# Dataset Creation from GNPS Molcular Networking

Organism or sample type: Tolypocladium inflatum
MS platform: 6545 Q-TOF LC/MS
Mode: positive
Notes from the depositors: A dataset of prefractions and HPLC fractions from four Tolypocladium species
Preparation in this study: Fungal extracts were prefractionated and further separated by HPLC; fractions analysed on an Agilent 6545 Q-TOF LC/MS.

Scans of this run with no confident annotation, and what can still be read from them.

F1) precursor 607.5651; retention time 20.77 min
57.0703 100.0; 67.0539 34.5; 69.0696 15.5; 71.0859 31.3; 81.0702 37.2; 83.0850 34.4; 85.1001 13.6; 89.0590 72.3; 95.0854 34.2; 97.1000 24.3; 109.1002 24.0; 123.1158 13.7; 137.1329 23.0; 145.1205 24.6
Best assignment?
C39H75O4+; most likely C39H76O5 as [M+H-H2O]+. No structure assigned. Class: Glycerolipids.
Fragment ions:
  137.1329 C10H17+
  123.1158 C9H15+
  109.1002 C8H13+
  95.0854 C7H11+
  85.1001 C6H13+
  83.0850 C6H11+
  81.0702 C6H9+
  71.0859 C5H11+
  69.0696 C5H9+
  67.0539 C5H7+
  57.0703 C4H9+

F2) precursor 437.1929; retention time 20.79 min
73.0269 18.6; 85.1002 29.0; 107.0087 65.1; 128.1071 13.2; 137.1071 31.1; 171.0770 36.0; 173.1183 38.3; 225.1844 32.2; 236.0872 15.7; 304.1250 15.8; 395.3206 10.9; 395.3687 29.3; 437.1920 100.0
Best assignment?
Best ion formula, uncertain: C24H30NaO6+. A better scan would help confirm this.

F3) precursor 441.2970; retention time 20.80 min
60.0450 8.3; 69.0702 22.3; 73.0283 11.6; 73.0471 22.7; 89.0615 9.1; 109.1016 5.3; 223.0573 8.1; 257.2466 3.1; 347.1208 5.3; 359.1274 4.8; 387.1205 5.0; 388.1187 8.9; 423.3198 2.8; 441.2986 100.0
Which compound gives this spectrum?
Best ion formula, uncertain: C26H42NaO4+. A better scan would help confirm this.

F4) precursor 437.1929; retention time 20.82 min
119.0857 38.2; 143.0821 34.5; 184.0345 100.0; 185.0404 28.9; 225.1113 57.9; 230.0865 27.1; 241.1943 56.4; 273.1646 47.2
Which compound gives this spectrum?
[M+Na]+ of C24H30O6, probably Eplerenone, COC(=O)C1CC2=CC(=O)CCC2(C)C23OC2CC2(C)C(CCC24CCC(=O)O4)C13. A better scan would help confirm this.
Candidates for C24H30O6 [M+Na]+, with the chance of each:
  0.81 Eplerenone, COC(=O)C1CC2=CC(=O)CCC2(C)C23OC2CC2(C)C(CCC24CCC(=O)O4)C13
  0.19 something else
Fragment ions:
  241.1943 C18H25+
  225.1113 C12H17O4+
  119.0857 C9H11+

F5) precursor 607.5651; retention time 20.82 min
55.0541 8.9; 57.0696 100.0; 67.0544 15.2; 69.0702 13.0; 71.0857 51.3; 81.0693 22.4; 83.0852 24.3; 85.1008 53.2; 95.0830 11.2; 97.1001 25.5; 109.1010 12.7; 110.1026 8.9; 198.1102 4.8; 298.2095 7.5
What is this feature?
C39H75O4+; most likely C39H76O5 as [M+H-H2O]+. No structure assigned. Class: Glycerolipids.
Fragment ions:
  109.1010 C8H13+
  85.1008 C6H13+
  83.0852 C6H11+
  81.0693 C6H9+
  71.0857 C5H11+
  69.0702 C5H9+
  67.0544 C5H7+
  57.0696 C4H9+
  55.0541 C4H7+

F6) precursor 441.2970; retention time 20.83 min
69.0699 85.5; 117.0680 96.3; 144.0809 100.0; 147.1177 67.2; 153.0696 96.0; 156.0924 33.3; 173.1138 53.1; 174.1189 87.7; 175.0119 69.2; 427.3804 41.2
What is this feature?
Best ion formula, uncertain: C26H42NaO4+. A better scan would help confirm this.

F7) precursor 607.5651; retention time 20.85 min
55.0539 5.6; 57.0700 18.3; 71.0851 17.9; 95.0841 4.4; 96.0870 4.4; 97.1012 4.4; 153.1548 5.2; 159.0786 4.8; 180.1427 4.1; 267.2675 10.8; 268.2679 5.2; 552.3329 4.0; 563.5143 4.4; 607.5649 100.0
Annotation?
Best ion formula, uncertain: C39H75O4+.

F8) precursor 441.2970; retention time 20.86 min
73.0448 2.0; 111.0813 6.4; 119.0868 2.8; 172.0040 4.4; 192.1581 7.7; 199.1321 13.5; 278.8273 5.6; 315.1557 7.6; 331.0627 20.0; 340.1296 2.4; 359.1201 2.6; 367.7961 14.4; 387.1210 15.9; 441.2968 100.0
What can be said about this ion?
Best ion formula, uncertain: C26H42NaO4+. A better scan would help confirm this.

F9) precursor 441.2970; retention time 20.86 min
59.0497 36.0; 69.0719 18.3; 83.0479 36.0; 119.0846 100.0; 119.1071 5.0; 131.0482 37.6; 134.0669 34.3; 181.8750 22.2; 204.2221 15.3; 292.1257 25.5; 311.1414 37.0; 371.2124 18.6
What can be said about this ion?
Best ion formula, uncertain: C26H42NaO4+. A better scan would help confirm this.

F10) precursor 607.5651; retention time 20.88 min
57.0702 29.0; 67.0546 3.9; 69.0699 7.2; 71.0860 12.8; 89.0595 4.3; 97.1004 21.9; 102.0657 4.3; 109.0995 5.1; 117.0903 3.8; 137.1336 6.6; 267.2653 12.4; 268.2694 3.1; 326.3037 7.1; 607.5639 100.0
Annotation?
Best ion formula, uncertain: C39H75O4+.
Fragment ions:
  607.5639 C39H75O4+ (precursor)
  117.0903 C6H13O2+
  97.1004 C7H13+
  71.0860 C5H11+
  69.0699 C5H9+
  67.0546 C5H7+
  57.0702 C4H9+

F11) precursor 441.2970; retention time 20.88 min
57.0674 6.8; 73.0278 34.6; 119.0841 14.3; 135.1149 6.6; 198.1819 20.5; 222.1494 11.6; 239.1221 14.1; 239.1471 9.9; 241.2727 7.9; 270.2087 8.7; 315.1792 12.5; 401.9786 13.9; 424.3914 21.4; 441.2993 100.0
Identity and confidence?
Best ion formula, uncertain: C26H42NaO4+. A better scan would help confirm this.

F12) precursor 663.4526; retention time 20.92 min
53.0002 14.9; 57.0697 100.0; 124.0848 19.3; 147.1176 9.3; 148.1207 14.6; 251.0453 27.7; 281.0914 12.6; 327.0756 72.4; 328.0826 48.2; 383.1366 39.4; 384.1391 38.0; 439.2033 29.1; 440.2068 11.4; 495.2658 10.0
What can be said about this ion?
Composition C42H64O4P+; not identified further. A better scan would help confirm this.

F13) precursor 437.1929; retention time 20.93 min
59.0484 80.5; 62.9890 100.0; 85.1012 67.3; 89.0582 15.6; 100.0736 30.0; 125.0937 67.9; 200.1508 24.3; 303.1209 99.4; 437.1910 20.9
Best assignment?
Best ion formula, uncertain: C24H30NaO6+. A better scan would help confirm this.

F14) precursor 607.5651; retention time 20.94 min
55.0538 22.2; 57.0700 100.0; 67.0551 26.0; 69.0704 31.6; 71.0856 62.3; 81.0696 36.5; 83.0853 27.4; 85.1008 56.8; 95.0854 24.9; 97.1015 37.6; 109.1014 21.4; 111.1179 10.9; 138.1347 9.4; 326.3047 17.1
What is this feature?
C39H75O4+; most likely C39H76O5 as [M+H-H2O]+. No structure assigned. Class: Glycerolipids.
Fragment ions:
  109.1014 C8H13+
  97.1015 C7H13+
  95.0854 C7H11+
  85.1008 C6H13+
  83.0853 C6H11+
  81.0696 C6H9+
  71.0856 C5H11+
  69.0704 C5H9+
  67.0551 C5H7+
  57.0700 C4H9+
  55.0538 C4H7+

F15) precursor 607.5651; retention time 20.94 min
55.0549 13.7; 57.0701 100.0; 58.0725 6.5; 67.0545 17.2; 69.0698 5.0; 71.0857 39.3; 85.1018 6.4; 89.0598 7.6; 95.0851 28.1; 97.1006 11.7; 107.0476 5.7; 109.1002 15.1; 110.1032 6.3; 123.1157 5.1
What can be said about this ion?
C39H75O4+; most likely C39H76O5 as [M+H-H2O]+. No structure assigned. Class: Glycerolipids.
Fragment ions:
  109.1002 C8H13+
  97.1006 C7H13+
  95.0851 C7H11+
  85.1018 C6H13+
  71.0857 C5H11+
  69.0698 C5H9+
  67.0545 C5H7+
  57.0701 C4H9+
  55.0549 C4H7+

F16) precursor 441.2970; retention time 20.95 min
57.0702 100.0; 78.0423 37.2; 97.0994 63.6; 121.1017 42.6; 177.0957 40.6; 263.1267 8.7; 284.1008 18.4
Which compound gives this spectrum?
Best ion formula, uncertain: C26H42NaO4+. A better scan would help confirm this.

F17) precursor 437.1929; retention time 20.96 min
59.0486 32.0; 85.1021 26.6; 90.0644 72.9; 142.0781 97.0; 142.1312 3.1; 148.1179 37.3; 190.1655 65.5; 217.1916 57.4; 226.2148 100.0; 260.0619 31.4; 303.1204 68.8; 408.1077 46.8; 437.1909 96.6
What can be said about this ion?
Best ion formula, uncertain: C24H30NaO6+. A better scan would help confirm this.

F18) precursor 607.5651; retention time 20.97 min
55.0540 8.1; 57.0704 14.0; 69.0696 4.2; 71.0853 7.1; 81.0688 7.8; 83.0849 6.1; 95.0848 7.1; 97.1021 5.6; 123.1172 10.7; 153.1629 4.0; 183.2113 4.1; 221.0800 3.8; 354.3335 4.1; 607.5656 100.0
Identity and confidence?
Best ion formula, uncertain: C39H75O4+. Class: Glycerolipids.
Fragment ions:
  607.5656 C39H75O4+ (precursor)
  183.2113 C13H27+
  153.1629 C11H21+
  123.1172 C9H15+
  95.0848 C7H11+
  83.0849 C6H11+
  81.0688 C6H9+
  71.0853 C5H11+
  69.0696 C5H9+
  57.0704 C4H9+
  55.0540 C4H7+

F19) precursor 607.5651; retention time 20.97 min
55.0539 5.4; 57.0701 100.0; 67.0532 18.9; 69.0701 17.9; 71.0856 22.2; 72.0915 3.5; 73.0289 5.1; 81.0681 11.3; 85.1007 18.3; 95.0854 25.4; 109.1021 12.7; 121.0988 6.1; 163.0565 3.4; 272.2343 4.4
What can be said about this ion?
C39H75O4+; most likely C39H76O5 as [M+H-H2O]+. No structure assigned. Class: Glycerolipids.
Fragment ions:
  95.0854 C7H11+
  85.1007 C6H13+
  73.0289 C3H5O2+
  71.0856 C5H11+
  69.0701 C5H9+
  67.0532 C5H7+
  57.0701 C4H9+
  55.0539 C4H7+

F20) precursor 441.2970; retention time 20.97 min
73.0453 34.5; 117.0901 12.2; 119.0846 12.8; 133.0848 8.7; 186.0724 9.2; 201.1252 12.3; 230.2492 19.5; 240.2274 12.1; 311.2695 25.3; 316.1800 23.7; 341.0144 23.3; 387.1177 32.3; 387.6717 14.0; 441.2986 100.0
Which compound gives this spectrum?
Best ion formula, uncertain: C26H42NaO4+. A better scan would help confirm this.

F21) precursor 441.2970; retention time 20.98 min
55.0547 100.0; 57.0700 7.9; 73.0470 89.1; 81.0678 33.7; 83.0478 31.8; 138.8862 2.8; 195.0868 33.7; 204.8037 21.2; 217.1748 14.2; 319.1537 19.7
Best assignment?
Composition C26H42NaO4+; not identified further. Another ion of the same compound would help confirm this. Much of the strong signal is not assigned to this ion.

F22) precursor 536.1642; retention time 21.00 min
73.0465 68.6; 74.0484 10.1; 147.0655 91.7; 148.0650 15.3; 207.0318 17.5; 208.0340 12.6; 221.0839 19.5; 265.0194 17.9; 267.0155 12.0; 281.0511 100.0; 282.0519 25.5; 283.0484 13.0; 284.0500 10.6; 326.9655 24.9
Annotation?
Reads as siloxane background ion.

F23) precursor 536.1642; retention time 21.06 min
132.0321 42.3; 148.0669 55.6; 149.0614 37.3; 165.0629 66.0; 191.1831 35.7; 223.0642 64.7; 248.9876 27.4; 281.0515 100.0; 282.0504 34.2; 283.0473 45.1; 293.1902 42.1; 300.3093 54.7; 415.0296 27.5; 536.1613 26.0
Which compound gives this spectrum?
Reads as siloxane background ion. A better scan would help confirm this.

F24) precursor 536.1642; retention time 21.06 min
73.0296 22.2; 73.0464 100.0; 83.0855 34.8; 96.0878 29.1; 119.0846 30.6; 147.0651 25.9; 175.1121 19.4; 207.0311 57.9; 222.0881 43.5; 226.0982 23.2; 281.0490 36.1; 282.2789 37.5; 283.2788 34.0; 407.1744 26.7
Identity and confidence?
Reads as siloxane background ion. A better scan would help confirm this.

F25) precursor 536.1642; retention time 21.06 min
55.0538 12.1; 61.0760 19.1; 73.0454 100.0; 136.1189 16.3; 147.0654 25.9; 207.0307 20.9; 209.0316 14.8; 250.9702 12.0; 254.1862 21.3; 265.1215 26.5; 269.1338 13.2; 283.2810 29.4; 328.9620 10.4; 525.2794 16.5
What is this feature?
Reads as siloxane background ion. A better scan would help confirm this.

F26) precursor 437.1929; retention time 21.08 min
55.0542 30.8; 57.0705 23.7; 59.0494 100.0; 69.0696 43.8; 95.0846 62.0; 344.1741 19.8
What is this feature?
Best ion formula, uncertain: C24H30NaO6+. A better scan would help confirm this.
Candidates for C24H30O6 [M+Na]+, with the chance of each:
  0.26 Eplerenone, COC(=O)C1CC2=CC(=O)CCC2(C)C23OC2CC2(C)C(CCC24CCC(=O)O4)C13
  0.74 something else
Fragment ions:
  344.1741 C22H25NaO2+•
  95.0846 C7H11+
  69.0696 C5H9+
  59.0494 C3H7O+
  57.0705 C4H9+
  55.0542 C4H7+

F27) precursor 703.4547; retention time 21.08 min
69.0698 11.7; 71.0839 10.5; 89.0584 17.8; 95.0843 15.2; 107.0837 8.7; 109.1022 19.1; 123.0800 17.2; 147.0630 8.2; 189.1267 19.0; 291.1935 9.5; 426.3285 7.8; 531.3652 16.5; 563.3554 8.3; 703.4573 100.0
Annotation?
Low-mass fragments fit 123.0800 C8H11O+, 69.0698 C5H9+.

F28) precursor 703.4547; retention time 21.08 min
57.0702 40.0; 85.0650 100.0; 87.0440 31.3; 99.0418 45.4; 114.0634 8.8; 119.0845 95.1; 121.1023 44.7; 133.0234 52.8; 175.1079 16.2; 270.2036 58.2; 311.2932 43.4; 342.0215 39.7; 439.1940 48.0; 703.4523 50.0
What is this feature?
Low-mass fragments fit 87.0440 C4H7O2+, 85.0650 C5H9O+, 57.0702 C4H9+.

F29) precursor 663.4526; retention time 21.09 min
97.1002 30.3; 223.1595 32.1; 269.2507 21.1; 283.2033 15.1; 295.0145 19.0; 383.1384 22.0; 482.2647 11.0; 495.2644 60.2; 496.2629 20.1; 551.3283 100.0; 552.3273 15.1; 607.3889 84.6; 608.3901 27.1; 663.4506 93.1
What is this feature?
Tentatively Tris(2,4-di-tert-butylphenyl)phosphate, CC(C)(C)c1ccc(OP(=O)(Oc2ccc(C(C)(C)C)cc2C(C)(C)C)Oc2ccc(C(C)(C)C)cc2C(C)(C)C)c(C(C)(C)C)c1 or a related isomer (C42H63O4P, [M+H]+). Class: Organic phosphoric acids and derivatives.
Candidates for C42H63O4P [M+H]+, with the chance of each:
  0.40 Tris(2,4-di-tert-butylphenyl)phosphate, CC(C)(C)c1ccc(OP(=O)(Oc2ccc(C(C)(C)C)cc2C(C)(C)C)Oc2ccc(C(C)(C)C)cc2C(C)(C)C)c(C(C)(C)C)c1
  0.60 something else
Fragment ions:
  663.4506 C42H64O4P+ (precursor)
  607.3889 C38H56O4P+ (C4H8 lost)
  551.3283 C34H48O4P+
  495.2644 C30H40O4P+
  283.2033 C13H32O4P+
  97.1002 C7H13+
